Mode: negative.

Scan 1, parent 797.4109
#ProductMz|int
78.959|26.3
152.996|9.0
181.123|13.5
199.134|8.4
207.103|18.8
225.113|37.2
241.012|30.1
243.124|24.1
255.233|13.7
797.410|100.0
Likely the lipid PI 28:2;O3 (C37H67O16P, [M-H]-). CE 27.5.
Assigned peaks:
- 797.410 C37H66O16P- (precursor)
- 255.233 C16H31O2-
- 243.124 C12H19O5-
- 241.012 C6H10O8P-
- 225.113 C12H17O4-
- 207.103 C12H15O3-
- 199.134 C11H19O3-
- 181.123 C11H17O2-
- 152.996 C3H6O5P-
- 78.959 O3P-

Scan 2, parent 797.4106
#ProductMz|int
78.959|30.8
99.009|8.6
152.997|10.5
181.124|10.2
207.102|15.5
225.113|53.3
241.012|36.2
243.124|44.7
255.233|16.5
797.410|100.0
Likely the lipid PI 28:2;O3 (C37H67O16P, [M-H]-). CE 27.5.
Assigned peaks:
- 797.410 C37H66O16P- (precursor)
- 255.233 C16H31O2-
- 243.124 C12H19O5-
- 241.012 C6H10O8P-
- 225.113 C12H17O4-
- 207.102 C12H15O3-
- 181.124 C11H17O2-
- 152.997 C3H6O5P-
- 99.009 C4H3O3-
- 78.959 O3P-

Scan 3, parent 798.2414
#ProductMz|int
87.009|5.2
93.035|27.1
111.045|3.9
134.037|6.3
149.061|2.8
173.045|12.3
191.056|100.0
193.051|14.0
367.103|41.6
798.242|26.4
By mass alone: 93.035 C6H5O-, 87.009 C3H3O3-. Possible markers: 93.035 (phenolate). CE 27.5.

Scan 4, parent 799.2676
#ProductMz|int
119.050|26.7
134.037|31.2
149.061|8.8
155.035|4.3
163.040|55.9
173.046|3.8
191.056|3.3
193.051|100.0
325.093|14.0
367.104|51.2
Tentative composition C36H47O20-. CE 27.5.
Assigned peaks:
- 367.104 C17H19O9-
- 325.093 C15H17O8-
- 193.051 C10H9O4-
- 163.040 C9H7O3-
- 155.035 C7H7O4-
- 149.061 C9H9O2-
- 134.037 C8H6O2-•
- 119.050 C8H7O-

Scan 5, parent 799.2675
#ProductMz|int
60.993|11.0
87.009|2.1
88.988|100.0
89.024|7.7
Tentative composition C36H47O20-. CE 27.5.
Assigned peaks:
- 89.024 C3H5O3-
- 88.988 C2HO4-
- 60.993 CHO3-

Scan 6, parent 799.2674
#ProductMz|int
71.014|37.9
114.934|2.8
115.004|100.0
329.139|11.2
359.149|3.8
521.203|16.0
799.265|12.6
By mass alone: 115.004 C4H3O4-, 71.014 C3H3O2-. CE 27.5.

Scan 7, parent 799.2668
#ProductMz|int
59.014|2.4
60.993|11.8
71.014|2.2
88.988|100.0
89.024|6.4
Tentative composition C36H47O20-. CE 27.5.
Assigned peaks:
- 89.024 C3H5O3-
- 88.988 C2HO4-
- 60.993 CHO3-

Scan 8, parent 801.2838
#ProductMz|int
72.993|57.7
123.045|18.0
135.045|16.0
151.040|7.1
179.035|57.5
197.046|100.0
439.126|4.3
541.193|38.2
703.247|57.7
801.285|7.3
By mass alone: 123.045 C7H7O2-, 72.993 C2HO3-. CE 27.5.

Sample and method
Study organism: Coptis chinensis
Acquired on: Q Exactive
Project: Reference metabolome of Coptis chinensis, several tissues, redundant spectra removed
